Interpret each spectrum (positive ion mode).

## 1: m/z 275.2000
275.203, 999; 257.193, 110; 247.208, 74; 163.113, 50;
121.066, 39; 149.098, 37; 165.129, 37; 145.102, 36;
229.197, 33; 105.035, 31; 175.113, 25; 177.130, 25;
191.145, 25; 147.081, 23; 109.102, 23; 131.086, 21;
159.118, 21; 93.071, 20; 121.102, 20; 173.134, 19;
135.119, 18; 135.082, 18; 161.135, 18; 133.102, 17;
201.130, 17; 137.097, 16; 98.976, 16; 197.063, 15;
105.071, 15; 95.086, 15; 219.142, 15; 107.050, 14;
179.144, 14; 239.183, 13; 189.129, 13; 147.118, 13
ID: Low-mass fragments fit 165.129 C11H17O+, 163.113 C11H15O+, 149.098 C10H13O+, 145.102 C11H13+, 121.066 C8H9O+. No formula scored well. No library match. Retention time: 1.9 min.

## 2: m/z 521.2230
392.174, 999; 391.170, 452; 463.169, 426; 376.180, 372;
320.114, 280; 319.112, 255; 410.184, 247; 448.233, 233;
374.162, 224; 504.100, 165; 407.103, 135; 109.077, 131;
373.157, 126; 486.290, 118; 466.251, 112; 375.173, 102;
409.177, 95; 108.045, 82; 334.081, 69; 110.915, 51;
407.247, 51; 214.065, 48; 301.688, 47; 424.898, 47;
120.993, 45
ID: Low-mass fragments fit 109.077 C6H9N2+, 108.045 C6H6NO+. No formula scored well. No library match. Retention time: 4.9 min.

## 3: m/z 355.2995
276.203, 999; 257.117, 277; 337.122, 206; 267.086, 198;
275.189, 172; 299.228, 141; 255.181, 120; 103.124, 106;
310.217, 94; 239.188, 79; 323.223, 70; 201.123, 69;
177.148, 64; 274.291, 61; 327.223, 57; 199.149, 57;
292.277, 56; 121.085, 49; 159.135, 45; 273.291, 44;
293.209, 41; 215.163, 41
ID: Likely siloxane background ion. A better scan would help confirm this. (p = 0.93). Retention time: 2.6 min.

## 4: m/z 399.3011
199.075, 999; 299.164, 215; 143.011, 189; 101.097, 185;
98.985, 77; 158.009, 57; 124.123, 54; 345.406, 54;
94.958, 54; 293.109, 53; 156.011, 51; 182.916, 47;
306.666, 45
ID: Low-mass fragments fit 101.097 C6H13O+. Candidate ion formulas, none certain: C18H44N2O5P+ 0.29. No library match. Retention time: 2.7 min.

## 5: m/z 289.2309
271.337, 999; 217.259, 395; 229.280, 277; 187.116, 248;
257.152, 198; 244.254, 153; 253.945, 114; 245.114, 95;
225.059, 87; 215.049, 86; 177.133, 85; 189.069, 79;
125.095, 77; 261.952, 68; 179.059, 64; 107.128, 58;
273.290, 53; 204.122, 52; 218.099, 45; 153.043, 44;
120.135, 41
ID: Best ion formula, uncertain: C18H29N2O+. A better scan would help confirm this. Some main peaks are unassigned, so the spectrum may be mixed. Retention time: 1.8 min.

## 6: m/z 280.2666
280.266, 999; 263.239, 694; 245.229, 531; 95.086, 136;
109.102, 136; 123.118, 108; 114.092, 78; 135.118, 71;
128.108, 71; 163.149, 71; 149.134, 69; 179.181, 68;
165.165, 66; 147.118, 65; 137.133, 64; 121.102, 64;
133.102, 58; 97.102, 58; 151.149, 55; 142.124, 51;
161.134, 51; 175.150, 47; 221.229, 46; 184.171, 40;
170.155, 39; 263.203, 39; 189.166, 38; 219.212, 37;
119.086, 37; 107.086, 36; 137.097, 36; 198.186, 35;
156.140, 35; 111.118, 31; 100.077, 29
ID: Neutral losses: NH3 to 263.239, H2O + NH3 to 245.229. Probably FA 18:2 amide, C18H33NO, as [M+H]+. (p = 0.78). Retention time: 4.2 min.

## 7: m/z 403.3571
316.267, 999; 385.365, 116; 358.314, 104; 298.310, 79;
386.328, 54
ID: Candidate ion formulas, none certain: C22H47N2O4+ 0.08. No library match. Retention time: 3.5 min.

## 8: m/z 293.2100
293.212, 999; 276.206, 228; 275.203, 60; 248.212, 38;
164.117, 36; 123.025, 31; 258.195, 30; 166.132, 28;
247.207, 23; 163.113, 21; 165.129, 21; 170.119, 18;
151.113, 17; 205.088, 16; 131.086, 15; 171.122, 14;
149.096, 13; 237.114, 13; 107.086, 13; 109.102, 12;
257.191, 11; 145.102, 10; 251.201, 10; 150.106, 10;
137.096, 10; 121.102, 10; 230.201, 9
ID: Low-mass fragments fit 131.086 C10H11+, 109.102 C8H13+, 107.086 C8H11+. Candidate ion formulas, none certain: C13H29N2O5+ 0.69. Top candidate: [M+H]+ of C13H28N2O5. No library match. Retention time: 1.8 min.

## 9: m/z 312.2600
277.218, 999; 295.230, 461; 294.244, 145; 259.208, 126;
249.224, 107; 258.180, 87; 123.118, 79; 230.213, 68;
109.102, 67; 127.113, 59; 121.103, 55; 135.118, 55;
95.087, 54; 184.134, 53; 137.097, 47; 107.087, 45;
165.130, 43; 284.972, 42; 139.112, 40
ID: Low-mass fragments fit 109.102 C8H13+, 95.087 C7H11+. No formula scored well. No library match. Retention time: 5.0 min.

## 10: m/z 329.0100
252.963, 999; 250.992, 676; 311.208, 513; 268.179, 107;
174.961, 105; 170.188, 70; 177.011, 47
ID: Likely inorganic or metal-containing ion. A better scan would help confirm this. (p = 0.78). Retention time: 3.4 min.

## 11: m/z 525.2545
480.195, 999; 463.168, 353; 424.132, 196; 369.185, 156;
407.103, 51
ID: Neutral losses: C2H7N to 480.195. Candidate ion formulas, none certain: C31H33N4O4+ 0.09. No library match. Retention time: 4.7 min.

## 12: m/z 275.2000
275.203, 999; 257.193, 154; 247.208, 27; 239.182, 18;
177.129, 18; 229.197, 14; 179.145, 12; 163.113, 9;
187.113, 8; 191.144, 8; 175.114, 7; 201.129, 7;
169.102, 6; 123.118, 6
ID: Best ion formula, uncertain: C18H27O2+. (p = 0.80). Retention time: 2.9 min.
Possible structures for C18H26O2 [M+H]+ (probability): Nandrolone, CC12CCC3C4CCC(=O)C=C4CCC3C1CCC2O: 7%; CC12CCC3C4=CC(=O)CCC4CCC3C1CCC2O: 7%; something else: 86%

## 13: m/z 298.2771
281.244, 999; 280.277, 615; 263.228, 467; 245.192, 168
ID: Composition C18H36NO2+; not identified further. A better scan would help confirm this. Some main peaks are unassigned, so the spectrum may be mixed. Retention time: 4.0 min.

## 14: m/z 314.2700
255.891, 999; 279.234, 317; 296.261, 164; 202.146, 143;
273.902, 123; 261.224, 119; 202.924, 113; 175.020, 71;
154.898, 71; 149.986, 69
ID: Best ion formula, uncertain: C18H36NO3+. Retention time: 4.7 min.

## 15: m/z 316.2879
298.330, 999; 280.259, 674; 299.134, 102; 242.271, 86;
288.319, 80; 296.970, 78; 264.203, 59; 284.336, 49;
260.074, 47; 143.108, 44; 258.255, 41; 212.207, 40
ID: Best ion formula, uncertain: C18H38NO3+. Some main peaks are unassigned, so the spectrum may be mixed. Retention time: 4.6 min.

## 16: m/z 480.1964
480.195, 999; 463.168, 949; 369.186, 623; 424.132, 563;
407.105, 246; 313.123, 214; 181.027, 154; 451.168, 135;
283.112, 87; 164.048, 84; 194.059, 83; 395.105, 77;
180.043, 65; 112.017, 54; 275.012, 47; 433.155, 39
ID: Neutral losses: NH3 to 463.168, C4H8 to 424.132. Candidate ion formulas, none certain: C24H31N3NaO4S+ 0.39. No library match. Retention time: 4.4 min.

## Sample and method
Species: Mus musculus
Mass spectrometer: LTQ Orbitrap Velos
Preparation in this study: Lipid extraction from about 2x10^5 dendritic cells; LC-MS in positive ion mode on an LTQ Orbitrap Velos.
Sample: time: 0 h; treatment: untreated; material: dendritic cells; method: lipidomics, positive mode, LTQ Orbitrap Velos
Data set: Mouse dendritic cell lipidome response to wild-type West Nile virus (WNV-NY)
